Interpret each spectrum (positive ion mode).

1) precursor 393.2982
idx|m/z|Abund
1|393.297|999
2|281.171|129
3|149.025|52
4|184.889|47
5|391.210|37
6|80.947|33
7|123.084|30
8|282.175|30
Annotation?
Composition C22H42NaO4+; not identified further. A better scan would help confirm this. Observed at 9.2 min.

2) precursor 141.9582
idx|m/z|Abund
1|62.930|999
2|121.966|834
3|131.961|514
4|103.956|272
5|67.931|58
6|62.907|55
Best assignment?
Reads as inorganic or metal-containing ion. Observed at 8.0 min.

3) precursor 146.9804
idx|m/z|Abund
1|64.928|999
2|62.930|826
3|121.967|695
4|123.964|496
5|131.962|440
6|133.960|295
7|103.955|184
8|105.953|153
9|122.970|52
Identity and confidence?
Reads as inorganic or metal-containing ion. Observed at 7.6 min.

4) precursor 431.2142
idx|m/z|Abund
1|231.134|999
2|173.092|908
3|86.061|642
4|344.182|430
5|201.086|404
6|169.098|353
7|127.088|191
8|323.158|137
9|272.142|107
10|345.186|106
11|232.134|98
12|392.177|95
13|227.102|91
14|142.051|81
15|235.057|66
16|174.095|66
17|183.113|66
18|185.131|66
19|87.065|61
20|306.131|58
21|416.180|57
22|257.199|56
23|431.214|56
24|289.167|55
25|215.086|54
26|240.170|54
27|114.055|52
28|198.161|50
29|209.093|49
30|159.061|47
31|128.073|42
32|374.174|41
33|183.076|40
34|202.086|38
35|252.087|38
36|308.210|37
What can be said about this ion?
C18H31N4O8+; most likely C18H30N4O8 as [M+H]+. No structure assigned. Observed at 0.4 min.
Candidates for C18H30N4O8 [M+H]+, with the chance of each: CC(C)C(NC(=O)C1CC(O)CN1C(=O)C1CC(O)CN1C(=O)C(N)CO)C(=O)O (in silico) (0.18) | not listed (0.82)
Assigned peaks: m/z 86.061 C4H8NO+ | m/z 114.055 C5H8NO2+ | m/z 169.098 C8H13N2O2+ | m/z 173.092 C7H13N2O3+ | m/z 183.113 C9H15N2O2+ | m/z 198.161 C10H20N3O+ | m/z 209.093 C10H13N2O3+ | m/z 231.134 C10H19N2O4+ | m/z 232.134 C14H18NO2+ | m/z 235.057 C7H11N2O7+ | m/z 289.167 C15H21N4O2+ | m/z 306.131 C11H20N3O7+ | m/z 323.158 C11H23N4O7+ | m/z 344.182 C15H26N3O6+ (C3H5NO2 lost) | m/z 431.214 C18H31N4O8+ precursor

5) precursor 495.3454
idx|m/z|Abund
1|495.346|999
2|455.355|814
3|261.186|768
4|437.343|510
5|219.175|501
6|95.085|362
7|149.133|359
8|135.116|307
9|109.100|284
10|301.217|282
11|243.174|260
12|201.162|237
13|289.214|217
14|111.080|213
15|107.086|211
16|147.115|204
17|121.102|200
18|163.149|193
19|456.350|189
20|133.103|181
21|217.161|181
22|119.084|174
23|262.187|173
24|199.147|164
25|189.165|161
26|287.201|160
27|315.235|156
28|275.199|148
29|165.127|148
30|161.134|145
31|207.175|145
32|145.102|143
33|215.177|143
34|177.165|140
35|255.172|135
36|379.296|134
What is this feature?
C30H48NaO4+; most likely C30H48O4 as [M+Na]+. No structure assigned. Observed at 7.0 min.
Candidates for C30H48O4 [M+Na]+, with the chance of each: Hederagenin, CC1(C)CCC2(C(=O)O)CCC3(C)C(=CCC4C5(C)CCC(O)C(C)(CO)C5CCC43C)C2C1 (0.05) | CC1(C)CC(O)C2(C)CCC3(C)C(=CC(=O)C4C5(C)CCC(O)C(C)(CO)C5CCC43C)C2C1 (0.05) | Maslinic acid, CC1(C)CCC2(C(=O)O)CCC3(C)C(=CCC4C5(C)CC(O)C(O)C(C)(C)C5CCC43C)C2C1 (0.04) | Corosolic acid, CC1CCC2(C(=O)O)CCC3(C)C(=CCC4C5(C)CC(O)C(O)C(C)(C)C5CCC43C)C2C1C (0.03) | not listed (0.83)
Assigned peaks: m/z 95.085 C7H11+ | m/z 107.086 C8H11+ | m/z 111.080 C7H11O+ | m/z 121.102 C9H13+ | m/z 135.116 C10H15+ | m/z 145.102 C11H13+ | m/z 149.133 C11H17+ | m/z 161.134 C12H17+ | m/z 163.149 C12H19+ | m/z 165.127 C11H17O+ | m/z 177.165 C13H21+ | m/z 207.175 C14H23O+ | m/z 219.175 C15H23O+ | m/z 243.174 C17H23O+ | m/z 255.172 C16H24NaO+ | m/z 261.186 C17H25O2+ | m/z 275.199 C16H28NaO2+ | m/z 287.201 C19H27O2+ | m/z 289.214 C17H30NaO2+ | m/z 301.217 C20H29O2+ | m/z 437.343 C30H45O2+ (H3NaO2 lost) | m/z 495.346 C30H48NaO4+ precursor

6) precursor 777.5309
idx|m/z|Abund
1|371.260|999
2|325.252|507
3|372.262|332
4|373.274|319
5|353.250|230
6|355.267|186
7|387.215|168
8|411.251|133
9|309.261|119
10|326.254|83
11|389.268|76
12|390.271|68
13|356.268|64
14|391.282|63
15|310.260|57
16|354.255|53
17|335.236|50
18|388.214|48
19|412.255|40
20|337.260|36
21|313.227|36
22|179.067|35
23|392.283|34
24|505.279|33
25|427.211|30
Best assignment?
Ion formula probably C48H73O8+. A better scan would help confirm this. Observed at 5.8 min.
Assigned peaks: m/z 325.252 C23H33O+ | m/z 335.236 C24H31O+ | m/z 371.260 C24H35O3+ | m/z 373.274 C24H37O3+ | m/z 389.268 C24H37O4+

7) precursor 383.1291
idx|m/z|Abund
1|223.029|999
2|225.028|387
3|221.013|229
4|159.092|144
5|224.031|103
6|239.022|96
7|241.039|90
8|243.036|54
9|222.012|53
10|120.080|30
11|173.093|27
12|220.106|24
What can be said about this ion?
By mass alone: 159.092 C10H11N2+. Formula candidates: C18H19N6O2S+ (score 0.17, explains 78%). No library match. Observed at 1.7 min.

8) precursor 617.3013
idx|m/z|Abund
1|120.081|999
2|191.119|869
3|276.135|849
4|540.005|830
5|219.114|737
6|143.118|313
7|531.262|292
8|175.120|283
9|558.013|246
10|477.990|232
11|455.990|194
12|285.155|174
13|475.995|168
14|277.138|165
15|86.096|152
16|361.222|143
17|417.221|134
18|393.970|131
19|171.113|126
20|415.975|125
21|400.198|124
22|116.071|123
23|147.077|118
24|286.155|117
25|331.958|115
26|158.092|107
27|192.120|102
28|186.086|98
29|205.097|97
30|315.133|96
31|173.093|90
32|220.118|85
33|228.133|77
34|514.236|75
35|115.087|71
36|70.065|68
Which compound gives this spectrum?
By mass alone: 171.113 C8H15N2O2+, 158.092 C6H12N3O2+, 147.077 C5H11N2O3+, 120.081 C8H10N+, 116.071 C5H10NO2+, 115.087 C5H11N2O+, 86.096 C5H12N+, 70.065 C4H8N+. No formula scored well. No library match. Observed at 3.0 min.

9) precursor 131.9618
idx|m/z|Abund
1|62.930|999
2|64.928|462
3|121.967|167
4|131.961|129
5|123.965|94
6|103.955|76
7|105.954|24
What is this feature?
Reads as inorganic or metal-containing ion. Observed at 12.2 min.

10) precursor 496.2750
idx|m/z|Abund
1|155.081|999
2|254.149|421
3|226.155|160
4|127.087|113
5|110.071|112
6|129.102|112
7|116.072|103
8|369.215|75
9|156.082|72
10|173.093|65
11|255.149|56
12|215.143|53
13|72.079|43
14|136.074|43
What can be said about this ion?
By mass alone: 127.087 C6H11N2O+, 110.071 C5H8N3+. No formula scored well. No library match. Observed at 2.4 min.

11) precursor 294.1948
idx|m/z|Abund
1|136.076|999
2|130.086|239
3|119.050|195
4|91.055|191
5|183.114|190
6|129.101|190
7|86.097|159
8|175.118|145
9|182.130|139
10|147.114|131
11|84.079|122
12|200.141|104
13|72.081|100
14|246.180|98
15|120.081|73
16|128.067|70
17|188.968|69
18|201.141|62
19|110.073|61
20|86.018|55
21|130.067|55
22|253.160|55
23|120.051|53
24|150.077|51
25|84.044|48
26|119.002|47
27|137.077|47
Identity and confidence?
By mass alone: 130.086 C6H12NO2+, 120.081 C8H10N+, 72.081 C4H10N+. No formula scored well. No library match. Observed at 2.5 min.

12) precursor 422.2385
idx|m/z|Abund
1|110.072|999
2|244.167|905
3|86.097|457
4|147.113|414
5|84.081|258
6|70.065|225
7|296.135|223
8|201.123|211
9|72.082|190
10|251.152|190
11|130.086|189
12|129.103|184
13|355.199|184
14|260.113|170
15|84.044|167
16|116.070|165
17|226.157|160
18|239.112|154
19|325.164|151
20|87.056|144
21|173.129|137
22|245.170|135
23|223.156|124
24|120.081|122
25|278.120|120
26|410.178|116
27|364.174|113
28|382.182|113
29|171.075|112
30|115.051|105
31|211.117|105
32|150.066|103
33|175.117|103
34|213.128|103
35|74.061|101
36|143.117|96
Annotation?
By mass alone: 173.129 C8H17N2O2+, 150.066 C7H8N3O+, 147.113 C6H15N2O2+, 129.103 C6H13N2O+, 120.081 C8H10N+, 116.070 C5H10NO2+, 115.051 C4H7N2O2+, 110.072 C5H8N3+, 87.056 C3H7N2O+, 86.097 C5H12N+, 84.081 C5H10N+, 84.044 C4H6NO+, 70.065 C4H8N+. No formula scored well. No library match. Observed at 3.0 min.

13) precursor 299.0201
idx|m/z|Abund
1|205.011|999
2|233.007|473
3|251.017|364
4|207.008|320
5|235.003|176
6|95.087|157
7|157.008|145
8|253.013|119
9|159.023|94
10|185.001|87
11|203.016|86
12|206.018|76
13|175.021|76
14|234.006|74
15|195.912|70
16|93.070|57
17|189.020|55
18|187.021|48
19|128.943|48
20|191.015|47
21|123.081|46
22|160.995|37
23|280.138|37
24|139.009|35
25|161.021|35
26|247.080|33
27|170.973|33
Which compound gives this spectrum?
Reads as metal adduct ion. Observed at 5.2 min.

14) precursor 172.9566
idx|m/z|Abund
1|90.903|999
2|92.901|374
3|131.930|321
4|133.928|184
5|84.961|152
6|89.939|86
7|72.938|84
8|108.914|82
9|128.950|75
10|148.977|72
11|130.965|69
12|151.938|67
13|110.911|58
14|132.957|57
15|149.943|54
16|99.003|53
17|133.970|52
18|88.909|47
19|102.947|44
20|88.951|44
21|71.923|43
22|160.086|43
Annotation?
Reads as inorganic or metal-containing ion. Observed at 12.3 min.

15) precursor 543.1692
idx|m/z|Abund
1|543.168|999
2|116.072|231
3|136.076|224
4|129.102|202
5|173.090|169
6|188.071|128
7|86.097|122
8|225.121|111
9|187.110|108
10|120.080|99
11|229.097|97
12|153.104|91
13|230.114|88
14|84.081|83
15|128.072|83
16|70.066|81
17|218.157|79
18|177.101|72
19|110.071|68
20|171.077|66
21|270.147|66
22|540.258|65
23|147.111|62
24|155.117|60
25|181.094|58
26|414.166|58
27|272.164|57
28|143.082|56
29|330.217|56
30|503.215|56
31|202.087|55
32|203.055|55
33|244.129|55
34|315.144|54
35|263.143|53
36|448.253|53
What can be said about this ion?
By mass alone: 171.077 C7H11N2O3+, 136.076 C8H10NO+, 129.102 C6H13N2O+, 120.080 C8H10N+, 86.097 C5H12N+, 84.081 C5H10N+. No formula scored well. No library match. Observed at 3.0 min.

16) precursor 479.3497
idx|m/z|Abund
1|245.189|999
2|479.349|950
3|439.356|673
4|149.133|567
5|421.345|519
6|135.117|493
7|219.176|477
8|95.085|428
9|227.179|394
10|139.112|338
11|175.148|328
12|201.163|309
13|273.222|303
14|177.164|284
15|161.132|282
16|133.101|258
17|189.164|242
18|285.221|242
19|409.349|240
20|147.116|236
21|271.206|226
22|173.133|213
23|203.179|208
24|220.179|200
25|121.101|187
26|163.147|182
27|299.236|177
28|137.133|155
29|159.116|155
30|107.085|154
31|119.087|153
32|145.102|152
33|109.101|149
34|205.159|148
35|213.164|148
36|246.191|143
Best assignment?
By mass alone: 173.133 C13H17+, 149.133 C11H17+, 147.116 C11H15+, 145.102 C11H13+, 137.133 C10H17+, 135.117 C10H15+, 133.101 C10H13+, 121.101 C9H13+, 109.101 C8H13+, 95.085 C7H11+. No formula scored well. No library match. Observed at 7.5 min.

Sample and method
Organism or sample type: Acinonyx jubatus
Instrument: maXis
Method: C18 positive ESI maXis
Time: DAY 60
Material: feces
Health: healthy
Dataset: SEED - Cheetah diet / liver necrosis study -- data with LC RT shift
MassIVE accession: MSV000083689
